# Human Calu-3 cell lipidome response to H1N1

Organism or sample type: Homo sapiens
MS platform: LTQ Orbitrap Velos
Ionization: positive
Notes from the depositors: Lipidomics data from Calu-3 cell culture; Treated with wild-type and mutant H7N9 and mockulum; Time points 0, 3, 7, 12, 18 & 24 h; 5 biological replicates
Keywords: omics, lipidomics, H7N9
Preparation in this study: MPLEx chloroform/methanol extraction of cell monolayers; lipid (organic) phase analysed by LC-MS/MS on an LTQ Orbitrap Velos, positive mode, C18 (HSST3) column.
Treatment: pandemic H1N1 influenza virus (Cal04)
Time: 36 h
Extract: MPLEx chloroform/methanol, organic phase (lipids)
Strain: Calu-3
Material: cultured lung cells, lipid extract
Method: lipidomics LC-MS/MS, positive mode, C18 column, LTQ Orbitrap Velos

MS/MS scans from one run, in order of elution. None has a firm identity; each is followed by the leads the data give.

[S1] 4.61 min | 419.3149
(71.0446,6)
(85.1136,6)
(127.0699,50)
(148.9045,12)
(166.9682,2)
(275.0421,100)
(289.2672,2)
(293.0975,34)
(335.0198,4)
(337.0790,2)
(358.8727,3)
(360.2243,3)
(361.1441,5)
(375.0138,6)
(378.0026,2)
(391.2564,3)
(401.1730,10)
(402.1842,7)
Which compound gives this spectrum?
Ion formula probably C26H43O4+. A better scan would help confirm this. Some main peaks are unassigned, so the spectrum may be mixed.

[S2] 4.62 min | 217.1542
(99.0805,3) (C6H11O+)
(103.0502,2) (C3H7N2O2+)
(107.0855,1) (C8H11+)
(111.0440,2) (C6H7O2+)
(114.1277,6) (C7H16N+)
(117.0656,2) (C4H9N2O2+)
(124.1119,2) (C8H14N+ (loss of C2H7NO3))
(125.0961,3) (C8H13O+ (loss of C2H8N2O2))
(129.1271,1) (C8H17O+ (loss of C2H4N2O2))
(142.1225,27) (C8H16NO+ (loss of C2H5NO2))
(155.0701,6)
(156.1381,1) (C9H18NO+ (loss of CH3NO2))
(157.1221,9) (C9H17O2+ (loss of CH4N2O))
(168.1017,4) (C9H14NO2+ (loss of CH7NO))
(173.0805,4)
(185.1283,4) (C9H17N2O2+ (loss of CH4O))
(199.0972,1)
(217.1543,100) (C10H21N2O3+ precursor)
What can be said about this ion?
Ion formula probably C10H21N2O3+.

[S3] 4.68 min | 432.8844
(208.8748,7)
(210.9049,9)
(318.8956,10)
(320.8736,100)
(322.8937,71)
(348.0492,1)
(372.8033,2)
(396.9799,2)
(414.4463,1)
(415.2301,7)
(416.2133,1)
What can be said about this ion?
Likely inorganic or metal-containing ion.

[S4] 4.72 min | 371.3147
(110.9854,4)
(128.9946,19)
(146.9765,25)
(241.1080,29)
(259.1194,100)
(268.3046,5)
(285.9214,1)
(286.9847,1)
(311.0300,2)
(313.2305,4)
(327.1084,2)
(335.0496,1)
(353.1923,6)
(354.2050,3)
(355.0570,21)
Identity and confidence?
Ion formula probably C22H43O4+. A better scan would help confirm this. Some main peaks are unassigned, so the spectrum may be mixed.

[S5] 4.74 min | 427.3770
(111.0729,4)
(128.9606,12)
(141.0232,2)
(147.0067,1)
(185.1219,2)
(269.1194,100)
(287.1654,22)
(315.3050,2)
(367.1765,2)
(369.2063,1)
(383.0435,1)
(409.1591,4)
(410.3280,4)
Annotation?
Composition C26H51O4+; not identified further. A better scan would help confirm this. Some main peaks are unassigned, so the spectrum may be mixed.

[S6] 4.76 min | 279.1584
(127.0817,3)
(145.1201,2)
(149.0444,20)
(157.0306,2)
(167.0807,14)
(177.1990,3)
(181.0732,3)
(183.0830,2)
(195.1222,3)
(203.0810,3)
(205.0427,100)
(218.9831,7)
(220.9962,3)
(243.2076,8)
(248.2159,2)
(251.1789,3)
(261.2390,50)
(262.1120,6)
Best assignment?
Composition C16H23O4+; not identified further. A better scan would help confirm this. Some main peaks are unassigned, so the spectrum may be mixed.

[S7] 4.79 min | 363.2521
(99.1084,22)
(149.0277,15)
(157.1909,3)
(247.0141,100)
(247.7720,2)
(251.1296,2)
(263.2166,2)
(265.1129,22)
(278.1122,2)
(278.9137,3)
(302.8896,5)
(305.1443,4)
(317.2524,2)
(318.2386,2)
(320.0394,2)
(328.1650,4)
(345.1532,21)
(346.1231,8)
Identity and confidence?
Composition C22H35O4+; not identified further. A better scan would help confirm this. Some main peaks are unassigned, so the spectrum may be mixed.

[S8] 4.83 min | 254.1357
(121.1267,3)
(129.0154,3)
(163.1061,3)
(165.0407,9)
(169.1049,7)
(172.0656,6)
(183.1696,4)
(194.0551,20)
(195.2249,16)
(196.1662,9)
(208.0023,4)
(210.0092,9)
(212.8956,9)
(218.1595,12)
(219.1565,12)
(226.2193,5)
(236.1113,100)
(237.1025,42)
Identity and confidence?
Ion formula probably C11H21NNaO4+. Another ion of the same compound would help confirm this. Some main peaks are unassigned, so the spectrum may be mixed.

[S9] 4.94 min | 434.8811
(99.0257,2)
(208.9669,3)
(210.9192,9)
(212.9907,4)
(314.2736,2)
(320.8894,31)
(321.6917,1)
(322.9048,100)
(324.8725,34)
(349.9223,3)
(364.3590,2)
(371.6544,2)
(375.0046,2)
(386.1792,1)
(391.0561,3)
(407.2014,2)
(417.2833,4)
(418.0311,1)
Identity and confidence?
Likely inorganic or metal-containing ion.

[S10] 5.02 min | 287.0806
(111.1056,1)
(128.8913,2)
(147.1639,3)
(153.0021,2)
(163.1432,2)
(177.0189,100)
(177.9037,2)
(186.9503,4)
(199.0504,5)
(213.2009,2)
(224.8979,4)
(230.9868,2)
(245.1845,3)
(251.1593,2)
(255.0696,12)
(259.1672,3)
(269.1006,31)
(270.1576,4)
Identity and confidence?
Ion formula probably C9H21O6P2+. A better scan would help confirm this. Some main peaks are unassigned, so the spectrum may be mixed.

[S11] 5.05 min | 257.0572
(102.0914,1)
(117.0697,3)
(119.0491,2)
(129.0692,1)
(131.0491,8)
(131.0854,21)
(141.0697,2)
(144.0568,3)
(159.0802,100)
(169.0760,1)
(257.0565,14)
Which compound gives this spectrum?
Mass differences fit H3PO4 to 159.0802. Formula candidates: C11H14O5P+ (score 0.73, explains 92%); C12H14ClO4+ (score 0.14, explains 92%); C13H14KO3+ (score 0.13, explains 92%). Top candidate: [M+H]+ of C11H13O5P. Under C11H14O5P+: fragment formulas: 159.0802 C11H11O+, 131.0854 C10H11+, 131.0491 C9H7O+. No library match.

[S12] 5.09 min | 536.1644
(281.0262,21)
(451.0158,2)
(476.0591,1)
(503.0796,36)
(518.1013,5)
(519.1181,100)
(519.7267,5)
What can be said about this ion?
Likely siloxane background ion. A better scan would help confirm this.

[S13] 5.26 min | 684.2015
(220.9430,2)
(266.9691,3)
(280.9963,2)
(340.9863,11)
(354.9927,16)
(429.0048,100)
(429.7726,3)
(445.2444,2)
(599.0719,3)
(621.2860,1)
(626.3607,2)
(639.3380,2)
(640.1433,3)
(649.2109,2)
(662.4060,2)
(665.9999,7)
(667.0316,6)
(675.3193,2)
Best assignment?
Likely siloxane background ion. A better scan would help confirm this.

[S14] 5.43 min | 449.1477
(128.9540,2)
(147.1165,2)
(260.9917,18) (C5H11O8P2+)
(337.0230,57) (C11H15O8P2+)
(393.0853,100) (C15H23O8P2+ (loss of C4H8))
(449.1476,22) (C19H31O8P2+ precursor)
Annotation?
Ion formula probably C19H31O8P2+. A better scan would help confirm this.
Ranked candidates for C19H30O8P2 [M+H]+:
  0.32 CC(C)(C)c1ccc(OP2(=O)OCC3(COP(=O)(O)OC3)CO2)c(C(C)(C)C)c1
  0.68 not listed

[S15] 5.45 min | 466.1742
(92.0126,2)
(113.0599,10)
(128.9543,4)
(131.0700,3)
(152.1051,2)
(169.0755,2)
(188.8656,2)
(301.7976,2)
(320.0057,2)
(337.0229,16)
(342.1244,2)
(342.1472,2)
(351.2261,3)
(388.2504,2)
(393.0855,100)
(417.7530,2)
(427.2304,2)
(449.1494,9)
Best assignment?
Fragments with one fitting formula: 113.0599 C6H9O2+. Formula candidates: C28H24N3O4+ (score 0.35, explains 67%); C22H29ClN3O6+ (score 0.09, explains 67%). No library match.

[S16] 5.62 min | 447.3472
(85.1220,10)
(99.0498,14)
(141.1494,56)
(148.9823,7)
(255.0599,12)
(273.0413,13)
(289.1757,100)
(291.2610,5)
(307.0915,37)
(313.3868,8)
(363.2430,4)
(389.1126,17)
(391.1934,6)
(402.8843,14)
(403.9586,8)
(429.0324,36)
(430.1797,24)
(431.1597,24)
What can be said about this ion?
Ion formula probably C28H47O4+. Some main peaks are unassigned, so the spectrum may be mixed.

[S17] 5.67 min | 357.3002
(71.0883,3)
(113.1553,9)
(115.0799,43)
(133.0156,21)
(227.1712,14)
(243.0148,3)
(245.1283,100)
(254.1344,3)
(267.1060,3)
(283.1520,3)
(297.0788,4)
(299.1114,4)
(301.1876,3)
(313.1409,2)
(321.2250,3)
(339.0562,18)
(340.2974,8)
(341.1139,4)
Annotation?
Composition C21H41O4+; not identified further. A better scan would help confirm this. Some main peaks are unassigned, so the spectrum may be mixed.

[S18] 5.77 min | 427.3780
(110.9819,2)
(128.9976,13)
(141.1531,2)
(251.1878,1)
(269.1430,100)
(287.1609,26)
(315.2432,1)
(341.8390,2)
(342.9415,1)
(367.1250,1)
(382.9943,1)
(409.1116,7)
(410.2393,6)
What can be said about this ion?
Composition C26H51O4+; not identified further. A better scan would help confirm this. Some main peaks are unassigned, so the spectrum may be mixed.

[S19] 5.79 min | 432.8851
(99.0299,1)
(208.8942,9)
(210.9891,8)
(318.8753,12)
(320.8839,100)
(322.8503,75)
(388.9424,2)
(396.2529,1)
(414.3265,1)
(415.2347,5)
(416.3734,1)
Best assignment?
Likely inorganic or metal-containing ion. A better scan would help confirm this.

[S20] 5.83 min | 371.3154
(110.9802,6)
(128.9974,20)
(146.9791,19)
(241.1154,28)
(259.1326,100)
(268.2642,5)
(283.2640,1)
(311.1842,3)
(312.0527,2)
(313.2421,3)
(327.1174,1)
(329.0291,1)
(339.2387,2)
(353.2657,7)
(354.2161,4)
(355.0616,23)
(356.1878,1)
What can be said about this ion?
Composition C22H43O4+; not identified further. A better scan would help confirm this. Some main peaks are unassigned, so the spectrum may be mixed.

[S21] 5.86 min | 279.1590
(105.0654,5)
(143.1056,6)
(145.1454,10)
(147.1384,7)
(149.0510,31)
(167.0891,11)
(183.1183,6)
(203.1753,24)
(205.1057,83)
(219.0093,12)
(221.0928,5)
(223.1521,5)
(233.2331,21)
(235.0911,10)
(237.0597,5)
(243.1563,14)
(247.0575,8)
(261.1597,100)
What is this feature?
Composition C16H23O4+; not identified further. A better scan would help confirm this. Some main peaks are unassigned, so the spectrum may be mixed.

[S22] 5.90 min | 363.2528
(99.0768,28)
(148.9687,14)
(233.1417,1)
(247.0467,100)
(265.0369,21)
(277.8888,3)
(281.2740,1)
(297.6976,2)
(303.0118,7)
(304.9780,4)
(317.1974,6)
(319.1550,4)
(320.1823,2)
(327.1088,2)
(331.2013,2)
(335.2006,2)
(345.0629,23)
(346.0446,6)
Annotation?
Composition C22H35O4+; not identified further. A better scan would help confirm this. Some main peaks are unassigned, so the spectrum may be mixed.

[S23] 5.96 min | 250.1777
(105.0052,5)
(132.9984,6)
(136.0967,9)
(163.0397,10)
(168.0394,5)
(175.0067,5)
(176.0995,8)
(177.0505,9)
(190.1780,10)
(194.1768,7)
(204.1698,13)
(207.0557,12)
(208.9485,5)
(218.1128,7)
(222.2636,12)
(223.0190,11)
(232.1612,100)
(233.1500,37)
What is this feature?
Composition C13H25NNaO2+; not identified further. Another ion of the same compound would help confirm this. Some main peaks are unassigned, so the spectrum may be mixed.

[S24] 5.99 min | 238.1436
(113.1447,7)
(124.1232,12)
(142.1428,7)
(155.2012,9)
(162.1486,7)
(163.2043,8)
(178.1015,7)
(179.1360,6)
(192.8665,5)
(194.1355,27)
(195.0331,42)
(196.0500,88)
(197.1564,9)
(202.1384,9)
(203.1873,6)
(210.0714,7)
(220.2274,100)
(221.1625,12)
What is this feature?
Ion formula probably C13H20NO3+. Some main peaks are unassigned, so the spectrum may be mixed.

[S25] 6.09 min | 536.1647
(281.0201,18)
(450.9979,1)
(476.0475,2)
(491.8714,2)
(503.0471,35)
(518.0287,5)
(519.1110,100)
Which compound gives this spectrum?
Likely siloxane background ion. A better scan would help confirm this.
